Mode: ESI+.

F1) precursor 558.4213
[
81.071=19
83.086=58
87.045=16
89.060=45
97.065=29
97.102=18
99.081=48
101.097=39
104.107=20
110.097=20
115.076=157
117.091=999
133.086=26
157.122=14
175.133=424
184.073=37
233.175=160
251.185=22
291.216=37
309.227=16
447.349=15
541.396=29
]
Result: [M+NH4]+ of C27H56O10; best candidate, uncertain: PPG (9), CC(O)COC(C)COC(C)COC(C)COC(C)COC(C)COC(C)COC(C)COC(C)CO. Class: Organooxygen compounds. tR 8.4 min.
Annotated peaks: 83.086 C6H11+; 89.060 C4H9O2+; 99.081 C6H11O+; 115.076 C6H11O2+; 117.091 C6H13O2+; 175.133 C9H19O3+; 233.175 C12H25O4+
Structure candidates for C27H56O10 [M+NH4]+, most likely first: PPG (9), CC(O)COC(C)COC(C)COC(C)COC(C)COC(C)COC(C)COC(C)COC(C)CO 0.67; other 0.33

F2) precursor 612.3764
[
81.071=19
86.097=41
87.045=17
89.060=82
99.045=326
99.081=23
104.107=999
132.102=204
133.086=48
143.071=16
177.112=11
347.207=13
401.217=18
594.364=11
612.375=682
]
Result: Fragments with one fitting formula: 132.102 C6H14NO2+, 104.107 C5H14NO+, 99.045 C5H7O2+, 89.060 C4H9O2+. Commonly read as 104.107 (choline), though other structures fit. Candidate ion formulas, none certain: C32H54NO10+ (100% of fragment height); C31H55N3O7P+ (97% of fragment height). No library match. tR 8.3 min.

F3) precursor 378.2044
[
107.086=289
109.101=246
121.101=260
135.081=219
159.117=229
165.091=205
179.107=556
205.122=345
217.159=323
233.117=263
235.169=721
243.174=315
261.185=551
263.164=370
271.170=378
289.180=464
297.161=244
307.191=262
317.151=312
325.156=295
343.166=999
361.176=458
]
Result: Best ion formula, uncertain: C18H33ClNO5+. tR 8.3 min.
Annotated peaks: 107.086 C8H11+; 109.101 C8H13+; 121.101 C9H13+; 135.081 C9H11O+; 159.117 C12H15+; 165.091 C10H13O2+; 179.107 C11H15O2+; 205.122 C13H17O2+; 217.159 C15H21O+; 235.169 C15H23O2+; 243.174 C17H23O+; 261.185 C17H25O2+; 263.164 C16H23O3+; 297.161 C17H26ClO2+ (CH7NO3 lost)

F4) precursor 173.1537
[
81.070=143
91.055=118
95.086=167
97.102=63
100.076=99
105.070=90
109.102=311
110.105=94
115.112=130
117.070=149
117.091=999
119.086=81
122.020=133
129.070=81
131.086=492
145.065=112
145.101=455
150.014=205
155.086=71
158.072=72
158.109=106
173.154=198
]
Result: Ion C10H21O2+, likely [M+H]+ of C10H20O2; structure open. tR 8.1 min.

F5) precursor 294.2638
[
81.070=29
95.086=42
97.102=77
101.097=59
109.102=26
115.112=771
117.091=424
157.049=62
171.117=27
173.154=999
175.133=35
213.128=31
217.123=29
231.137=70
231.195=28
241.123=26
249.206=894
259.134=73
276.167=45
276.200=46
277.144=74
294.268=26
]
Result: Ion C15H36NO4+, likely [M+NH4]+ of C15H32O4; structure open. tR 8.0 min.
Annotated peaks: 95.086 C7H11+; 97.102 C7H13+; 101.097 C6H13O+; 115.112 C7H15O+; 117.091 C6H13O2+; 249.206 C13H29O4+ (C2H7N lost)
Structure candidates for C15H32O4 [M+NH4]+, most likely first: 1-[2-[2-(2-ethoxypropoxy)propoxy]propoxy]butane, CCCCOCC(C)OCC(C)OCC(C)OCC 0.11; other 0.89

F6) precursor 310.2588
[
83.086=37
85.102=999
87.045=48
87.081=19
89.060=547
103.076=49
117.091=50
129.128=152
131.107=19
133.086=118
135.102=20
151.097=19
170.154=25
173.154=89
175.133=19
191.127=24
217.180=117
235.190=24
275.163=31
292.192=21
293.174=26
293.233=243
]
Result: Best ion formula, uncertain: C15H36NO5+. tR 8.4 min.
Annotated peaks: 85.102 C6H13+; 87.045 C4H7O2+; 89.060 C4H9O2+; 103.076 C5H11O2+; 117.091 C6H13O2+; 129.128 C8H17O+; 133.086 C6H13O3+; 217.180 C12H25O3+ (C3H11NO2 lost); 293.233 C15H33O5+ (NH3 lost)

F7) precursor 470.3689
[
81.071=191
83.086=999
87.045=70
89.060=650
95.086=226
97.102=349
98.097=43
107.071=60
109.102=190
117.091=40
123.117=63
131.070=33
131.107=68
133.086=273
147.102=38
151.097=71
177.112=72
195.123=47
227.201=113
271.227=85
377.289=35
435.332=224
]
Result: Ion C23H52NO8+, likely [M+NH4]+ of C23H48O8; structure open. tR 8.0 min.
Annotated peaks: 81.071 C6H9+; 83.086 C6H11+; 87.045 C4H7O2+; 89.060 C4H9O2+; 95.086 C7H11+; 97.102 C7H13+; 107.071 C4H11O3+; 109.102 C8H13+; 117.091 C6H13O2+; 123.117 C9H15+; 131.107 C7H15O2+; 133.086 C6H13O3+; 151.097 C6H15O4+; 177.112 C8H17O4+; 195.123 C8H19O5+; 227.201 C14H27O2+; 435.332 C23H47O7+ (H2O + NH3 lost)

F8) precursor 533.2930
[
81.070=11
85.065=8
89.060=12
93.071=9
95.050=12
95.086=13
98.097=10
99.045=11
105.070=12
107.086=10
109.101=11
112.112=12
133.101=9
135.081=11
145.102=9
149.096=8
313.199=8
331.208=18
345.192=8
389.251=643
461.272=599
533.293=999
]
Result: Ion C24H46NaO11+, likely [M+Na]+ of C24H46O11; structure open. tR 8.3 min.
Annotated peaks: 389.251 C18H38NaO7+; 461.272 C21H42NaO9+ (C3H4O2 lost); 533.293 C24H46NaO11+ precursor

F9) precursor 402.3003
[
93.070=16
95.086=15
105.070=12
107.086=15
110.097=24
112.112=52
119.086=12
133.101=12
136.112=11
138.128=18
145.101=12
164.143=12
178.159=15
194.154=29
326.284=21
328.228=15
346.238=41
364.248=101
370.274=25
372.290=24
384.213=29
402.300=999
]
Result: Best ion formula, uncertain: C25H40NO3+. tR 8.5 min.
Annotated peaks: 93.070 C7H9+; 95.086 C7H11+; 105.070 C8H9+; 107.086 C8H11+; 110.097 C7H12N+; 112.112 C7H14N+; 119.086 C9H11+; 133.101 C10H13+; 136.112 C9H14N+; 138.128 C9H16N+; 145.101 C11H13+; 164.143 C11H18N+; 178.159 C12H20N+; 194.154 C12H20NO+; 326.284 C23H36N+ (C2H4O3 lost); 328.228 C21H30NO2+ (C4H10O lost); 346.238 C21H32NO3+ (C4H8 lost); 370.274 C24H36NO2+ (CH4O lost); 372.290 C24H38NO2+ (CH2O lost); 402.300 C25H40NO3+ precursor

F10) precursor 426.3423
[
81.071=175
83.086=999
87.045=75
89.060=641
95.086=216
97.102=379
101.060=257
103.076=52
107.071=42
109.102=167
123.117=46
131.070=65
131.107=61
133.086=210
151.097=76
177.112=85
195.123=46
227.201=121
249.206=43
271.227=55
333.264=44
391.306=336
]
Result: Ion C21H48NO7+, likely [M+NH4]+ of C21H44O7; structure open. tR 7.9 min.
Annotated peaks: 81.071 C6H9+; 83.086 C6H11+; 87.045 C4H7O2+; 89.060 C4H9O2+; 95.086 C7H11+; 97.102 C7H13+; 101.060 C5H9O2+; 103.076 C5H11O2+; 107.071 C4H11O3+; 109.102 C8H13+; 123.117 C9H15+; 131.070 C6H11O3+; 131.107 C7H15O2+; 133.086 C6H13O3+; 151.097 C6H15O4+; 177.112 C8H17O4+; 195.123 C8H19O5+; 227.201 C14H27O2+; 249.206 C13H29O4+; 333.264 C18H37O5+ (C3H11NO2 lost); 391.306 C21H43O6+ (H2O + NH3 lost)

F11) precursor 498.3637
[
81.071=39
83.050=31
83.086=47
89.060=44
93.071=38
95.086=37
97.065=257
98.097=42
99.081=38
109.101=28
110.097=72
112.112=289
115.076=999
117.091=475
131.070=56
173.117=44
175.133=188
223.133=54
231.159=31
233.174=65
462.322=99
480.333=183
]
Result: Best ion formula, uncertain: C24H52NO9+. A better scan would help confirm this. tR 8.0 min.
Annotated peaks: 83.086 C6H11+; 89.060 C4H9O2+; 97.065 C6H9O+; 115.076 C6H11O2+; 117.091 C6H13O2+; 131.070 C6H11O3+; 173.117 C9H17O3+; 175.133 C9H19O3+; 223.133 C13H19O3+; 233.174 C12H25O4+

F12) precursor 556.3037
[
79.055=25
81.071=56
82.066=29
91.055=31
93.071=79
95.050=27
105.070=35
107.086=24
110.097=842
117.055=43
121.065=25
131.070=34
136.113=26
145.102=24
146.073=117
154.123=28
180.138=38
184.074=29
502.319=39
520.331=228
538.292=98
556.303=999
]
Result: Fragments with one fitting formula: 117.055 C5H9O3+, 110.097 C7H12N+, 93.071 C7H9+, 81.071 C6H9+. Formula: undetermined. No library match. tR 8.2 min.

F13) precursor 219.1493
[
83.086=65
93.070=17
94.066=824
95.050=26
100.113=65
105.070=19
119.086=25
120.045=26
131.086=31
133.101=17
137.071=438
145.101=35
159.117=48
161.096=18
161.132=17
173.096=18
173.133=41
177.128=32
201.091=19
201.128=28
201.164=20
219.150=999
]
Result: [M+H]+ of C13H18N2O, probably 1-cyclohexyl-3-phenylurea, O=C(Nc1ccccc1)NC1CCCCC1. Class: Benzene and substituted derivatives. tR 8.2 min.
Annotated peaks: 83.086 C6H11+; 94.066 C6H8N+; 100.113 C6H14N+; 137.071 C7H9N2O+ (C6H10 lost); 145.101 C11H13+ (C2H6N2O lost); 159.117 C12H15+ (CH4N2O lost); 219.150 C13H19N2O+ precursor
Structure candidates for C13H18N2O [M+H]+, most likely first: 1-cyclohexyl-3-phenylurea, O=C(Nc1ccccc1)NC1CCCCC1 0.77; other 0.23

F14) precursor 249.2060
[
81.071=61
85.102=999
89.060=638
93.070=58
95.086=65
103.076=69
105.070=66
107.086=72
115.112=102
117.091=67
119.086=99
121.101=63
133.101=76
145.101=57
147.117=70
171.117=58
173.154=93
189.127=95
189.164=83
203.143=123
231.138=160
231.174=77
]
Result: Ion C13H29O4+, likely [M+H]+ of C13H28O4; structure open. tR 8.4 min.
Annotated peaks: 81.071 C6H9+; 85.102 C6H13+; 89.060 C4H9O2+; 93.070 C7H9+; 95.086 C7H11+; 103.076 C5H11O2+; 105.070 C8H9+; 107.086 C8H11+; 115.112 C7H15O+; 117.091 C6H13O2+; 119.086 C9H11+; 121.101 C9H13+; 133.101 C10H13+; 147.117 C11H15+; 173.154 C10H21O2+ (C3H8O2 lost)

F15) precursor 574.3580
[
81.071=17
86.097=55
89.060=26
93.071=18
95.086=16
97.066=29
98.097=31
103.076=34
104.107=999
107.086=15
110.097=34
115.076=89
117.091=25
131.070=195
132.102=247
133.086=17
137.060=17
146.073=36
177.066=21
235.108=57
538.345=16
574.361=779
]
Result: Candidate ion formulas, none certain: C29H52NO10+ (90% of fragment height). Under C29H52NO10+: fragments: 132.102 C6H14NO2+, 131.070 C6H11O3+, 115.076 C6H11O2+, 104.107 C5H14NO+, 86.097 C5H12N+. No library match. tR 8.2 min.

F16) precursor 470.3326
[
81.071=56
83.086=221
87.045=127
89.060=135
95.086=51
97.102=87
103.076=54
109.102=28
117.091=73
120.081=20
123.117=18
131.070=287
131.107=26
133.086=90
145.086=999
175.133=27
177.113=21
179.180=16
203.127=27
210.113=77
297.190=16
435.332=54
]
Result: Best ion formula, uncertain: C22H48NO9+. A better scan would help confirm this. tR 8.4 min.
Annotated peaks: 81.071 C6H9+; 83.086 C6H11+; 87.045 C4H7O2+; 89.060 C4H9O2+; 95.086 C7H11+; 97.102 C7H13+; 103.076 C5H11O2+; 117.091 C6H13O2+; 131.070 C6H11O3+; 133.086 C6H13O3+; 145.086 C7H13O3+; 210.113 C11H16NO3+

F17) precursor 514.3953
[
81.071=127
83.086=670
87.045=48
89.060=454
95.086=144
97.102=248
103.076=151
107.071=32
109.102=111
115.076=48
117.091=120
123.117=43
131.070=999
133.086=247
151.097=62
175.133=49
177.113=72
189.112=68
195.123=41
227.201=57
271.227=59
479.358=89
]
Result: Ion C25H56NO9+, likely [M+NH4]+ of C25H52O9; structure open. tR 8.1 min.
Annotated peaks: 81.071 C6H9+; 83.086 C6H11+; 87.045 C4H7O2+; 89.060 C4H9O2+; 95.086 C7H11+; 97.102 C7H13+; 103.076 C5H11O2+; 109.102 C8H13+; 115.076 C6H11O2+; 117.091 C6H13O2+; 123.117 C9H15+; 131.070 C6H11O3+; 133.086 C6H13O3+; 151.097 C6H15O4+; 175.133 C9H19O3+; 177.113 C8H17O4+; 189.112 C9H17O4+; 195.123 C8H19O5+; 227.201 C14H27O2+; 271.227 C16H31O3+; 479.358 C25H51O8+ (H2O + NH3 lost)

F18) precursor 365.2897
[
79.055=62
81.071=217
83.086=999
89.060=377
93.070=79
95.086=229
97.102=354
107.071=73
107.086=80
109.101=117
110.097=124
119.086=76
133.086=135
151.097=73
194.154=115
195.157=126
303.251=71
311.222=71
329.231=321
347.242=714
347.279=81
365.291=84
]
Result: Ion C19H41O6+, likely [M+H]+ of C19H40O6; structure open. tR 8.0 min.
Annotated peaks: 79.055 C6H7+; 81.071 C6H9+; 83.086 C6H11+; 89.060 C4H9O2+; 93.070 C7H9+; 95.086 C7H11+; 97.102 C7H13+; 107.071 C4H11O3+; 107.086 C8H11+; 109.101 C8H13+; 119.086 C9H11+; 133.086 C6H13O3+; 151.097 C6H15O4+; 347.279 C19H39O5+ (H2O lost); 365.291 C19H41O6+ precursor

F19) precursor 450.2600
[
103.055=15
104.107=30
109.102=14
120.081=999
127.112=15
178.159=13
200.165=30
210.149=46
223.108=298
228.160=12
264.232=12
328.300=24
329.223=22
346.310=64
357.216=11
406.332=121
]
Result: Candidate ion formulas, none certain: C23H36N3O6+ (80% of fragment height). The first would be C23H35N3O6 as [M+H]+. Under C23H36N3O6+: main product ions: 223.108 C11H15N2O3+, 210.149 C12H20NO2+, 120.081 C8H10N+. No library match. tR 8.1 min.

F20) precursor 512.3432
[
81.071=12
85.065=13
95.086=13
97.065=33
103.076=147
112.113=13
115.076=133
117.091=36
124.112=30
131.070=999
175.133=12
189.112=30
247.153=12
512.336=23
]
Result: Best ion formula, uncertain: C24H50NO10+. tR 8.2 min.
Annotated peaks: 103.076 C5H11O2+; 115.076 C6H11O2+; 131.070 C6H11O3+

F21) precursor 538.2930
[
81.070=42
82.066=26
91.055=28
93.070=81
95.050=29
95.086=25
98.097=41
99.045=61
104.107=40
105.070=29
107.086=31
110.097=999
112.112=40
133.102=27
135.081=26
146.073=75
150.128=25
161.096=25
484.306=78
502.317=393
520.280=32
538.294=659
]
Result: Mass differences fit HCl to 502.317. Fragments with one fitting formula: 110.097 C7H12N+, 99.045 C5H7O2+, 93.070 C7H9+. Formula: undetermined. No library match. tR 8.1 min.

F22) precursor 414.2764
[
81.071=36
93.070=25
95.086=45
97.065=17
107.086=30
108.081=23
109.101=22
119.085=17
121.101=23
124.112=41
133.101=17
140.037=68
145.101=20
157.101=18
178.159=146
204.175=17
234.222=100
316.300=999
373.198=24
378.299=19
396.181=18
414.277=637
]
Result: Best ion formula, uncertain: C22H41NO4P+. tR 8.3 min.
Annotated peaks: 95.086 C7H11+; 124.112 C8H14N+; 178.159 C12H20N+; 234.222 C16H28N+; 316.300 C22H38N+ (H3PO4 lost); 414.277 C22H41NO4P+ precursor

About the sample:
Source given for the study: environmental samples
Instrument: Q Exactive
Study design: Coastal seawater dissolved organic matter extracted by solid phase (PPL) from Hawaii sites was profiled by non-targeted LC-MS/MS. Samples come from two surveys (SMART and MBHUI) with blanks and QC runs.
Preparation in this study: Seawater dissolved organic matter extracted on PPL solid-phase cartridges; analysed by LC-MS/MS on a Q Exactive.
Setting: coastal survey (SMART)
Material: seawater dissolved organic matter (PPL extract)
Extract: PPL solid phase extraction
Study: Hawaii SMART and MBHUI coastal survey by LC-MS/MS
Keywords: DOM, Hawaii, Non-targeted LC-MS/MS
